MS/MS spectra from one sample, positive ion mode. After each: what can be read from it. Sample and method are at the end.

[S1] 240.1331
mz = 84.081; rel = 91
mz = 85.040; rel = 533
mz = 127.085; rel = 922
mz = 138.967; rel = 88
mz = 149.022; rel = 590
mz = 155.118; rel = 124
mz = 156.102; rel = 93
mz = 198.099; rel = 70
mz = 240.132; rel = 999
Low-mass fragments fit 85.040 C3H5N2O+, 84.081 C5H10N+. No formula scored well. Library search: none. It comes off at 5.2 min.

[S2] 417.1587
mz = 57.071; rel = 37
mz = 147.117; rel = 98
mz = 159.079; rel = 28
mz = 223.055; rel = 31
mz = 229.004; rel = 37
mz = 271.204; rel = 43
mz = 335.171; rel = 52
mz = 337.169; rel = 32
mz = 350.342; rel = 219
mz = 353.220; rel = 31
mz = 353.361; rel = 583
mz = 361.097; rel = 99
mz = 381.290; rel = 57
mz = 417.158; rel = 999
Neutral losses: C4H8 to 361.097. Low-mass fragments fit 147.117 C11H15+, 57.071 C4H9+. No formula scored well. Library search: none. It comes off at 5.2 min.

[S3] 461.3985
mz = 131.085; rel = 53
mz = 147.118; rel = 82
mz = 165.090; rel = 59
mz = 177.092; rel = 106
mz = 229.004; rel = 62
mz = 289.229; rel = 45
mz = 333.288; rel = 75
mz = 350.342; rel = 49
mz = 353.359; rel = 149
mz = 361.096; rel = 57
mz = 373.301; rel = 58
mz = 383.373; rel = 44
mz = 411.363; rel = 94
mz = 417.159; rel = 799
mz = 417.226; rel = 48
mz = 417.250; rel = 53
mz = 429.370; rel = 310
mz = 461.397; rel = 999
Best ion formula, uncertain: C30H53O3+. It comes off at 5.2 min.

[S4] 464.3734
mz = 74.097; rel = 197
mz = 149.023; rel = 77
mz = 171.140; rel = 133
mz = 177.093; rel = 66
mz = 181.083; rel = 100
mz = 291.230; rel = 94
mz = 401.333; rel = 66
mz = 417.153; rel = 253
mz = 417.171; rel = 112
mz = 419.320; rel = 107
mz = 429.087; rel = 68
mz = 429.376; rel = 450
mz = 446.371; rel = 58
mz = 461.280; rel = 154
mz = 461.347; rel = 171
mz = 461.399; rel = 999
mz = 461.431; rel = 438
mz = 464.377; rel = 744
Best ion formula, uncertain: C28H50NO4+. This scan alone may not settle the call. Much of the strong signal is not assigned to this ion. It comes off at 5.2 min.

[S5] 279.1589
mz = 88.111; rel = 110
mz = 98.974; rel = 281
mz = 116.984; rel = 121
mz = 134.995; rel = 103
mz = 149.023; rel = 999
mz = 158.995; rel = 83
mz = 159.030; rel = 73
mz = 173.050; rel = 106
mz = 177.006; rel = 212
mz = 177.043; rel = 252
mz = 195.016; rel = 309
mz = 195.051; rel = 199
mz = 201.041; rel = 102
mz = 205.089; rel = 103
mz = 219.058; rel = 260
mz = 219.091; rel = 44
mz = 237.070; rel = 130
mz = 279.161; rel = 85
The ion is C16H23O4+. Possibly formed in the source. Much of the strong signal is not assigned to this ion. It comes off at 5.3 min.

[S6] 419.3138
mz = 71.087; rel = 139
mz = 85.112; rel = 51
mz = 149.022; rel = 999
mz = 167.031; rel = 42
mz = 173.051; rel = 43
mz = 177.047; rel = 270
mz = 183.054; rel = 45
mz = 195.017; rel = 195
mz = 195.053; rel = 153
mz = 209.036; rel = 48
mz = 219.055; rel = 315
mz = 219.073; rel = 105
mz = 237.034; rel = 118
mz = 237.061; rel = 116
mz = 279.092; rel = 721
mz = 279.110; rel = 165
Best ion formula, uncertain: C26H43O4+. This scan alone may not settle the call. Much of the strong signal is not assigned to this ion. It comes off at 5.3 min.

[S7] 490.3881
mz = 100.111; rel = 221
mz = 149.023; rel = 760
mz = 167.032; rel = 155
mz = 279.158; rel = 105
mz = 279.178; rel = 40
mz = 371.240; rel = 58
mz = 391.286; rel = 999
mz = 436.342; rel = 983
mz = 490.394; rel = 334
Best ion formula, uncertain: C30H52NO4+. Confidence 0.66. It comes off at 5.3 min.
Annotated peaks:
- 490.394: precursor
- 436.342: C26H46NO4+ loss of C4H6
- 279.158: C16H23O4+
- 149.023: C8H5O3+
- 100.111: C6H14N+

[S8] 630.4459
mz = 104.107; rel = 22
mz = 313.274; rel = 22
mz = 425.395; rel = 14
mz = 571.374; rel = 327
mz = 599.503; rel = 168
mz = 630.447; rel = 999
Likely formula C32H66NO7P ([M+Na]+, ion C32H66NNaO7P+). Class: Glycerophospholipids. Confidence 0.78. It comes off at 5.3 min.
Annotated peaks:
- 630.447: precursor
- 571.374: C29H57NaO7P+ loss of C3H9N
- 313.274: C19H37O3+
- 104.107: C5H14NO+

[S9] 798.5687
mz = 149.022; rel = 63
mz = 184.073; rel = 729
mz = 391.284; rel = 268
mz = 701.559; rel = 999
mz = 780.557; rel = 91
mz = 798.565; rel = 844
Best ion formula, uncertain: C44H81NO9P+. It comes off at 5.3 min.

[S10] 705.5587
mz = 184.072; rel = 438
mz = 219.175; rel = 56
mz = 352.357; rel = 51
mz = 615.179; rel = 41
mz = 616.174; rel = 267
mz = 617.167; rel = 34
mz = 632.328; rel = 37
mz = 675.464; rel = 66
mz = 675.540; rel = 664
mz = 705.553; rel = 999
Best ion formula, uncertain: C38H78N2O7P+. Confidence 0.83. It comes off at 5.3 min.
Annotated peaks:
- 705.553: precursor
- 675.540: C37H76N2O6P+ loss of CH2O
- 352.357: C23H46NO+
- 219.175: C15H23O+
- 184.072: C5H15NO4P+

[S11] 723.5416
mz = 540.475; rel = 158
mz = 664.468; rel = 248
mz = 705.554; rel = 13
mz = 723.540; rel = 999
A weak lead: SM 34:2;O2, C39H77N2O6P, [M+Na]+. Confidence 0.56. It comes off at 5.3 min.
Annotated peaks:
- 723.540: precursor
- 664.468: C36H68NNaO6P+ loss of C3H9N

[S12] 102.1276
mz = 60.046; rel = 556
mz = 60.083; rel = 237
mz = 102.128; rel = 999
Best ion formula, uncertain: C6H16N+. It comes off at 5.3 min.

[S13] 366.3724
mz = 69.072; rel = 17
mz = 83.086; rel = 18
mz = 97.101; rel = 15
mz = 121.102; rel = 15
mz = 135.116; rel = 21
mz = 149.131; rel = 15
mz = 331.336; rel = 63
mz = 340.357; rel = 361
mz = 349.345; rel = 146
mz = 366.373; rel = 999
A weak lead: FA 24:1 amide, C24H47NO, [M+H]+. Confidence 0.60. It comes off at 5.4 min.
Annotated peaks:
- 366.373: precursor
- 349.345: C24H45O+ loss of NH3
- 340.357: C22H46NO+ loss of C2H2
- 331.336: C24H43+ loss of H2O + NH3
- 149.131: C11H17+
- 135.116: C10H15+
- 121.102: C9H13+
- 97.101: C7H13+
- 83.086: C6H11+

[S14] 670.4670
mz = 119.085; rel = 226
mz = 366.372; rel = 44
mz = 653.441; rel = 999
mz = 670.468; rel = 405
Likely formula C40H60O7 ([M+NH4]+, ion C40H64NO7+). Confidence 0.78. It comes off at 5.4 min.
Candidates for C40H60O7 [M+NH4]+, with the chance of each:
- CCCCCCCCCCCCCCCCCC(=O)OCC(O)C1OC(c2ccc(C)cc2)OC2COC(c3ccc(C)cc3)OC21 0.30
- CCCCCCCCCCCCCCCCCC(=O)OCC(O)C1OC(c2ccc(C)c(C)c2)OC2COC(c3ccccc3)OC21 (in silico) 0.03
- CCCCCCCCCCCCCCCC(=O)OCC(O)C1OC(c2ccc(CC)cc2)OC2COC(c3ccc(CC)cc3)OC21 (in silico) 0.03
- not listed 0.64
Annotated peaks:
- 670.468: precursor
- 653.441: C40H61O7+ loss of NH3
- 366.372: C24H48NO+
- 119.085: C9H11+

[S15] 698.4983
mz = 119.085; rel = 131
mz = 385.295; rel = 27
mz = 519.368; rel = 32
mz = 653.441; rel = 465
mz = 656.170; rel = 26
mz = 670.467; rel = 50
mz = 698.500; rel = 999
Neutral losses: C2H4 to 670.467, C2H7N to 653.441. Low-mass fragments fit 119.085 C9H11+. Tentative formulas, best first: C35H73NO10P+ (score 0.25, explains 90%); C42H68NO7+ (score 0.10, explains 90%). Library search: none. It comes off at 5.4 min.

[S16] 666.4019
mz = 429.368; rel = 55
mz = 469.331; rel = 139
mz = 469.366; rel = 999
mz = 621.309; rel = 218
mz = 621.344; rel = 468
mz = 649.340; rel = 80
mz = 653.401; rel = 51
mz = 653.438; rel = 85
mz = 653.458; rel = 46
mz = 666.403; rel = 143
Neutral losses: C2H7N to 621.344. Tentative formulas, best first: C39H56NO8+ (score 0.17, explains 50%). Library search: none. It comes off at 5.5 min.

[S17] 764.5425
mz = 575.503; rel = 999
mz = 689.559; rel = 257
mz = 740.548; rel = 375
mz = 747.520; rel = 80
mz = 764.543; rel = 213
Best ion formula, uncertain: C40H79NO10P+. Class: Glycerophospholipids. Confidence 0.85. It comes off at 5.5 min.
Annotated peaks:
- 764.543: precursor
- 747.520: C40H76O10P+ loss of NH3
- 575.503: C37H67O4+ loss of C3H12NO6P

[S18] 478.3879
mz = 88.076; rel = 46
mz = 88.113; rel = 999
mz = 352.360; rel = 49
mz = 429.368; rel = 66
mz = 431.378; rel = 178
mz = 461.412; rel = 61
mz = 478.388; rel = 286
Best ion formula, uncertain: C29H52NO4+. This scan alone may not settle the call. Confidence 0.75. It comes off at 5.5 min.
Annotated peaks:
- 478.388: precursor
- 431.378: C28H49NO2+•
- 352.360: C23H46NO+ loss of C6H6O3

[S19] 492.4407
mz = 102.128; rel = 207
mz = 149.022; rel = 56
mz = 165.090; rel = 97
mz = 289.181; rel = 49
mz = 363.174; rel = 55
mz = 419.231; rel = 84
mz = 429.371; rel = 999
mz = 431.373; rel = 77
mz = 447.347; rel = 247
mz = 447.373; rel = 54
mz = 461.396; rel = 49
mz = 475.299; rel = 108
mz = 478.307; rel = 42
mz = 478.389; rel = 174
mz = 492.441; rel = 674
Tentative formulas, best first: C31H58NO3+ (score 0.55, explains 52%). Assuming C31H58NO3+: fragments: 461.396 C30H53O3+, 429.371 C29H49O2+, 165.090 C10H13O2+, 102.128 C6H16N+. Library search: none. It comes off at 5.5 min.

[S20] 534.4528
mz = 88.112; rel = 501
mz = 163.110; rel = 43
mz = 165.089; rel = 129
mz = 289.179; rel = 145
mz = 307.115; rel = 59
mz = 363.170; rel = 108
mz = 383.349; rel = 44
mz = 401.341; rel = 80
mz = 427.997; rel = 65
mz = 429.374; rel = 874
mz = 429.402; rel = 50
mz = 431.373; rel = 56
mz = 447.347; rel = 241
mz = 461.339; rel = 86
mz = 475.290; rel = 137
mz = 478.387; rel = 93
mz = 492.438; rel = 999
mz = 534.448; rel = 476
Best ion formula, uncertain: C33H60NO4+. Confidence 0.73. It comes off at 5.5 min.
Candidates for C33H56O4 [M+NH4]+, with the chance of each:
- CCCC(=O)OC1Cc2c(C)c(O)c(C)c(C)c2OC1(C)CCCC(C)CCCC(C)CCCC(C)C 0.09
- Cc1c(C)c2c(c(C)c1O)CC(OC(=O)C(C)C)C(C)(CCCC(C)CCCC(C)CCCC(C)C)O2 0.04
- not listed 0.87
Annotated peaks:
- 534.448: precursor
- 492.438: C31H58NO3+ loss of C2H2O
- 478.387: C29H52NO4+ loss of C4H8
- 447.347: C28H47O4+ loss of C5H13N
- 429.374: C29H49O2+ loss of C4H11NO2
- 401.341: C27H45O2+ loss of C6H15NO2
- 383.349: C24H47O3+ loss of C9H13NO
- 289.179: C18H25O3+
- 88.112: C5H14N+

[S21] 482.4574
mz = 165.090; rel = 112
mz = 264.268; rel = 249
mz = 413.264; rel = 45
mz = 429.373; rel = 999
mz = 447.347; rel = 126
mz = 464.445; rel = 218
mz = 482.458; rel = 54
The ion is C30H60NO3+. Much of the strong signal is not assigned to this ion. It comes off at 5.6 min.

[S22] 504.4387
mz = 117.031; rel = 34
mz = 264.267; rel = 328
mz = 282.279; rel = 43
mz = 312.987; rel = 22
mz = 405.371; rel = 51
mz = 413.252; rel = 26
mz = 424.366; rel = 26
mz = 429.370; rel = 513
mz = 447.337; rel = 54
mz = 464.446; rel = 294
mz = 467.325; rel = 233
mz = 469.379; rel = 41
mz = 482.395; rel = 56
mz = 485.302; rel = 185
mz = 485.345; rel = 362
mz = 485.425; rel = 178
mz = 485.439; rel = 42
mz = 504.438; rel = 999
Likely the lipid Cer 30:1;O2 (C30H59NO3, [M+Na]+). Confidence 0.73. It comes off at 5.6 min.
Annotated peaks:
- 504.438: precursor
- 429.370: C27H50NaO2+ loss of C3H9NO
- 282.279: C18H36NO+

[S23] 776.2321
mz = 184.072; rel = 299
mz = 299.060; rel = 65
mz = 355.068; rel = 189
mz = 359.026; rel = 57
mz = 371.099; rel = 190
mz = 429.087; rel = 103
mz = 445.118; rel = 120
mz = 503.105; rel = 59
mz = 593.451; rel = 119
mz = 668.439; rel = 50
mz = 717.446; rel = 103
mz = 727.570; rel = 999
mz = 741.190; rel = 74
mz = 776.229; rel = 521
Likely siloxane background ion. This scan alone may not settle the call. Confidence 0.93. It comes off at 5.6 min.

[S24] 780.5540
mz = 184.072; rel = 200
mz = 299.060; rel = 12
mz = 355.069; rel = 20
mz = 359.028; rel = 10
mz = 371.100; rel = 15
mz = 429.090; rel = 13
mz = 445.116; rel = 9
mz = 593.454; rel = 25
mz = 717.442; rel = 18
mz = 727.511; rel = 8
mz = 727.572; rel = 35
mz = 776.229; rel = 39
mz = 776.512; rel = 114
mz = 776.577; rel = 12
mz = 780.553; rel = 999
Likely formula C44H78NO8P ([M+H]+, ion C44H79NO8P+). Confidence 0.75. It comes off at 5.6 min.
Annotated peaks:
- 780.553: precursor
- 727.511: C44H72O6P+ loss of 2 H2O + NH3
- 593.454: C32H66O7P+ loss of C12H13NO
- 184.072: C5H15NO4P+

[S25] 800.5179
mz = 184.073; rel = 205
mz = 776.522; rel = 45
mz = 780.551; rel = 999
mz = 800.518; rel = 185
Best ion formula, uncertain: C44H76NNaO8P+. This ion alone may not settle the call. Much of the strong signal is not assigned to this ion. It comes off at 5.6 min.

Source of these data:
Species: Mus musculus
Study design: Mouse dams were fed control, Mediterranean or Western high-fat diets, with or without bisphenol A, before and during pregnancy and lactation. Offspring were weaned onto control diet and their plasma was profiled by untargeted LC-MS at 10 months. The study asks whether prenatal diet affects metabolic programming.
Run details: time: 10 months; treatment: maternal Mediterranean diet plus BPA; material: plasma
Project: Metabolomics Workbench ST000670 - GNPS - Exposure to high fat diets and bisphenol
Keywords: Metabolomics Workbench, ST000670, MS analysis
